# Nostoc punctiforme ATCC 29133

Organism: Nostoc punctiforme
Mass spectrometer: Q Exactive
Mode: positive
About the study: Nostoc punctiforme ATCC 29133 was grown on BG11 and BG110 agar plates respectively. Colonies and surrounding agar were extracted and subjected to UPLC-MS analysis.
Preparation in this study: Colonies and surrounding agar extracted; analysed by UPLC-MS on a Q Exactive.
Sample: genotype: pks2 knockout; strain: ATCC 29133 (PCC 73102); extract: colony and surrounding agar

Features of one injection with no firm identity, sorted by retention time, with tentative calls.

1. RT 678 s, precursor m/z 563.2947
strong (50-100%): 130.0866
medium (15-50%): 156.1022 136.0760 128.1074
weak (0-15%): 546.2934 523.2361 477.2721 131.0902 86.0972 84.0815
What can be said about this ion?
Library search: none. Formula: undetermined. By mass alone: 86.0972 C5H12N+, 84.0815 C5H10N+.

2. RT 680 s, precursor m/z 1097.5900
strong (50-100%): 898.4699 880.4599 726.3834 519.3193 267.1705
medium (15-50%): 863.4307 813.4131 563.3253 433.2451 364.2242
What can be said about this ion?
C53H81N10O15+; most likely C53H80N10O15 as [M+H]+. No structure assigned.

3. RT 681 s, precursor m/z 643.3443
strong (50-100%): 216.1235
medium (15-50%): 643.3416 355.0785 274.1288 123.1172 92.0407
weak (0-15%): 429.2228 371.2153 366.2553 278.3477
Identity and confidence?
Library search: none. Formula: undetermined. By mass alone: 123.1172 C9H15+.

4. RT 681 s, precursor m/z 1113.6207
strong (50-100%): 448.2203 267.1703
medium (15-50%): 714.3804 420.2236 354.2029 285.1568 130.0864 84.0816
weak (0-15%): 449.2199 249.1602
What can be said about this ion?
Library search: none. Formula: undetermined. By mass alone: 84.0816 C5H10N+.

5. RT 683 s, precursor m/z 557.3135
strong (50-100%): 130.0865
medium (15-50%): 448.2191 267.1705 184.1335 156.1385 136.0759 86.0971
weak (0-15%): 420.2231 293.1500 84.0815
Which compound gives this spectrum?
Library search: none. Formula: undetermined. By mass alone: 86.0971 C5H12N+, 84.0815 C5H10N+.

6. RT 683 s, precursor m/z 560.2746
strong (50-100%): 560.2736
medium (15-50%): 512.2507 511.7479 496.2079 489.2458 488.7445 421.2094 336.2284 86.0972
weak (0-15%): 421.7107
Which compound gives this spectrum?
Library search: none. Formula: undetermined. By mass alone: 86.0972 C5H12N+.

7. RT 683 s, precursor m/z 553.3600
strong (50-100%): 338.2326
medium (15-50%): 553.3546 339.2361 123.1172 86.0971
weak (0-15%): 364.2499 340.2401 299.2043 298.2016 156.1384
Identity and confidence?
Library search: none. Formula: undetermined. By mass alone: 123.1172 C9H15+, 86.0971 C5H12N+.

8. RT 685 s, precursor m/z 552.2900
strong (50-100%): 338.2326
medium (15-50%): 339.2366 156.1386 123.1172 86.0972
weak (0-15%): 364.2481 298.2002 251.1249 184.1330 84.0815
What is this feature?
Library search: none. Formula: undetermined. By mass alone: 123.1172 C9H15+, 86.0972 C5H12N+, 84.0815 C5H10N+.

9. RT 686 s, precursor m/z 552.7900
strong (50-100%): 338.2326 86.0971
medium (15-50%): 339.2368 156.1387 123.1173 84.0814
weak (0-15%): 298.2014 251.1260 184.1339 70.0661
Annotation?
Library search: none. Formula: undetermined. By mass alone: 123.1173 C9H15+, 86.0971 C5H12N+, 84.0814 C5H10N+, 70.0661 C4H8N+.

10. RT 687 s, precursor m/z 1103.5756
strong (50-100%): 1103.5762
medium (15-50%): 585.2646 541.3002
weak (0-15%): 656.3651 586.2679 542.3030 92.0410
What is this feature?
Ion formula C53H80N10NaO14+; adduct and structure open. Another ion of the same compound would help confirm this.

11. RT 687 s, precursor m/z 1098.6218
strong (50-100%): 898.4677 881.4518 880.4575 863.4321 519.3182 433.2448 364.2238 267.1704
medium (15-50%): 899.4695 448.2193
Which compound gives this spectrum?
[M+NH4]+ of C53H80N10O14; a weak lead is nostopeptolide A1, CCCC(=O)NC(C(=O)NC1COC(=O)C2CCCN2C(=O)C(Cc2ccc(O)cc2)NC(=O)C(CC(N)=O)NC(=O)CNC(=O)C(CC(C)C)NC(=O)CC(=O)C(CC(C)C)NC(=O)C2CC(C)CN2C1=O)C(C)CC or something close to it.
Candidates for C53H80N10O14 [M+NH4]+, with the chance of each: nostopeptolide A1, CCCC(=O)NC(C(=O)NC1COC(=O)C2CCCN2C(=O)C(Cc2ccc(O)cc2)NC(=O)C(CC(N)=O)NC(=O)CNC(=O)C(CC(C)C)NC(=O)CC(=O)C(CC(C)C)NC(=O)C2CC(C)CN2C1=O)C(C)CC 0.65; none of these 0.35

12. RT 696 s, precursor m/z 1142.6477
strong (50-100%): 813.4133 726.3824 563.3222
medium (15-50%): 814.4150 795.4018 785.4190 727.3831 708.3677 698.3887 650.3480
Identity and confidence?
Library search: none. Formula: undetermined.

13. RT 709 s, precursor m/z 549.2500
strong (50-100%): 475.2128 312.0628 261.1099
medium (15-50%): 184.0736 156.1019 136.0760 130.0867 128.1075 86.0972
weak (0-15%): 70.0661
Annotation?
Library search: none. Formula: undetermined. By mass alone: 86.0972 C5H12N+, 70.0661 C4H8N+.

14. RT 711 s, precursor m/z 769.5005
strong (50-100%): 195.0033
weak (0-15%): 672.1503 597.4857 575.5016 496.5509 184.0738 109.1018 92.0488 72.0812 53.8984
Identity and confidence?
Best ion formula, uncertain: C40H75NaO10P+.
Peak assignments: 195.0033: C3H9NaO6P+

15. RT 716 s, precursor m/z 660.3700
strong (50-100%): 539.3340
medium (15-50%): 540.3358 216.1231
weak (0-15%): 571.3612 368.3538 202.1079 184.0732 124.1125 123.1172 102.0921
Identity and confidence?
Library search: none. Ranked ion formulas (unconfirmed): C34H55NNaO10+ (84% of fragment height). By mass alone: 124.1125 C8H14N+.

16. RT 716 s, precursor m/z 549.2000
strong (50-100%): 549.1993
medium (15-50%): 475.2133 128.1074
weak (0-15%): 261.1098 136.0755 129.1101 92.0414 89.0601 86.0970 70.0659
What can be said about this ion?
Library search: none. Formula: undetermined. By mass alone: 89.0601 C4H9O2+, 86.0970 C5H12N+, 70.0659 C4H8N+.

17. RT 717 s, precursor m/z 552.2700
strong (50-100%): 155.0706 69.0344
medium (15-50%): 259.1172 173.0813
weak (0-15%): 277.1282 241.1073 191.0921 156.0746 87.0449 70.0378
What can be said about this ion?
[M+NH4]+ of C24H38O13, probably CC(O)CC(=O)OC(C)CC(=O)OC(C)CC(=O)OC(C)CC(=O)OC(C)CC(=O)OC(C)CC(=O)O. Likely class: Carboxylic acids and derivatives.
Peak assignments: 69.0344: C4H5O+; 87.0449: C4H7O2+; 155.0706: C8H11O3+; 173.0813: C8H13O4+; 191.0921: C8H15O5+; 241.1073: C12H17O5+; 259.1172: C12H19O6+; 277.1282: C12H21O7+
Candidates for C24H38O13 [M+NH4]+, with the chance of each: CC(O)CC(=O)OC(C)CC(=O)OC(C)CC(=O)OC(C)CC(=O)OC(C)CC(=O)OC(C)CC(=O)O 0.78; none of these 0.22

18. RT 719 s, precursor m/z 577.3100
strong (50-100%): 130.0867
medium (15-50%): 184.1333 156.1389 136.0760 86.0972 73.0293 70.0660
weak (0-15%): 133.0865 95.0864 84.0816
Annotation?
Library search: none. Formula: undetermined. By mass alone: 95.0864 C7H11+, 86.0972 C5H12N+, 84.0816 C5H10N+, 73.0293 C3H5O2+, 70.0660 C4H8N+.

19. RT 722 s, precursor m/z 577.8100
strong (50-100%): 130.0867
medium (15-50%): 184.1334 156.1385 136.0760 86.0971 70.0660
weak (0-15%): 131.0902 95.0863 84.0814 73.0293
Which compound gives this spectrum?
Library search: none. Formula: undetermined. By mass alone: 95.0863 C7H11+, 86.0971 C5H12N+, 84.0814 C5H10N+, 73.0293 C3H5O2+, 70.0660 C4H8N+.

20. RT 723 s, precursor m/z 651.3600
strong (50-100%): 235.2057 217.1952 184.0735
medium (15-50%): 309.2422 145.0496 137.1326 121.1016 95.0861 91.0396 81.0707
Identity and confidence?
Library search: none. Formula: undetermined. By mass alone: 137.1326 C10H17+, 121.1016 C9H13+, 95.0861 C7H11+, 91.0396 C3H7O3+, 81.0707 C6H9+.

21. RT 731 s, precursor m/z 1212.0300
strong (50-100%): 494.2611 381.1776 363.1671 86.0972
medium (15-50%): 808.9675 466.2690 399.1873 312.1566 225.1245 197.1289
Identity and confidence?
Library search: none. Formula: undetermined. By mass alone: 86.0972 C5H12N+.

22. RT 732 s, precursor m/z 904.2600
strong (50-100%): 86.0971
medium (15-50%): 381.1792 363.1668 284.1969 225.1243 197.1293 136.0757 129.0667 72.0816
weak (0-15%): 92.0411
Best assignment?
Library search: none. Formula: undetermined. By mass alone: 86.0971 C5H12N+, 72.0816 C4H10N+.

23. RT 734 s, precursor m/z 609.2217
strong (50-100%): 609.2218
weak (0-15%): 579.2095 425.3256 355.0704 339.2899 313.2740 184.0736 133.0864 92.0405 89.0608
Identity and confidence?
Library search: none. Formula: undetermined. By mass alone: 89.0608 C4H9O2+.

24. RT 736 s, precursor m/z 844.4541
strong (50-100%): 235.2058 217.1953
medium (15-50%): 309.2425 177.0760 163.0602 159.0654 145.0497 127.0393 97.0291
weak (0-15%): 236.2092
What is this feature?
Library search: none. Formula: undetermined.

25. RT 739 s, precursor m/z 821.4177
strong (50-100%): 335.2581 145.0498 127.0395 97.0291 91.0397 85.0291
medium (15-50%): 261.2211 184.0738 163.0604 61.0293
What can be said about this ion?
Best ion formula, uncertain: C39H65O18+.
Peak assignments: 61.0293: C2H5O2+; 85.0291: C4H5O2+; 91.0397: C3H7O3+; 97.0291: C5H5O2+; 127.0395: C6H7O3+; 145.0498: C6H9O4+; 163.0604: C6H11O5+; 184.0738: C9H12O4+•; 261.2211: C18H29O+; 335.2581: C21H35O3+

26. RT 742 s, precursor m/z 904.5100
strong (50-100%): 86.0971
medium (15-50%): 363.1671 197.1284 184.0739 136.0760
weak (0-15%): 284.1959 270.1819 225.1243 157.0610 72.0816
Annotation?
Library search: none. Formula: undetermined. By mass alone: 157.0610 C6H9N2O3+, 86.0971 C5H12N+, 72.0816 C4H10N+.

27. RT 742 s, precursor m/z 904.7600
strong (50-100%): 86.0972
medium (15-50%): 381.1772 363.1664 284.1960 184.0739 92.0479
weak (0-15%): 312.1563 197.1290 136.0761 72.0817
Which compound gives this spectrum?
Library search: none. Formula: undetermined. By mass alone: 86.0972 C5H12N+, 72.0817 C4H10N+.

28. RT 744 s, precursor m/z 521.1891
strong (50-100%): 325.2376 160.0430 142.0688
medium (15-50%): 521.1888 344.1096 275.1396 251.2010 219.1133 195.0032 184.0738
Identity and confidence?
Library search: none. Formula: undetermined.

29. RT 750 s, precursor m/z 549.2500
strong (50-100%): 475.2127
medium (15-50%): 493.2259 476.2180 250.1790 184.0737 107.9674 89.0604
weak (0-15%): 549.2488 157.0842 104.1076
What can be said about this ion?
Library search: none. Formula: undetermined. By mass alone: 104.1076 C5H14NO+, 89.0604 C4H9O2+.

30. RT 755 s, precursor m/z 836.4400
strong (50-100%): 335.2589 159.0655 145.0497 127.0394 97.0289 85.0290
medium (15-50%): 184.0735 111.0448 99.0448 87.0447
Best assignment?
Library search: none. Formula: undetermined. By mass alone: 87.0447 C4H7O2+, 85.0290 C4H5O2+.
